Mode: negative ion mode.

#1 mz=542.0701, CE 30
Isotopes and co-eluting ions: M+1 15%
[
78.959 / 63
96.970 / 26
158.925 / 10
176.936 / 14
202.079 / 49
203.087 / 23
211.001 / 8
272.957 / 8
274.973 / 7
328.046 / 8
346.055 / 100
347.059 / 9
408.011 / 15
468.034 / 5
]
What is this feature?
C15H22N5O13P2-; most likely C15H23N5O13P2 as [M-H]-. No structure assigned. Class: Purine nucleotides. RT = 272 s.
Candidates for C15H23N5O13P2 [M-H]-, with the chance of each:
  CC(=O)C(O)C(O)COP(=O)(O)OP(=O)(O)OCC1OC(n2cnc3c(N)ncnc32)C(O)C1O 0.30
  something else 0.70

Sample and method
Instrument: Thermo Orbitrap Exploris 120
Study design: Untargeted metabolomics of wild-type and CRISPR TIGAR-knockout HT-29 Cl.16E goblet-like colon cells grown in bicarbonate-free DMEM with dialyzed serum. The design compares knockout with wild type, three biological replicates each, to see effects on the pentose phosphate pathway.
Run type: pooled QC
Sample: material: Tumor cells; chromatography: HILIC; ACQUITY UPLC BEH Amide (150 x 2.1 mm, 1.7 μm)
Dataset: Comparative Untargeted Metabolomics of TIGAR-Knockout and Control HT29 CL.16E Cells
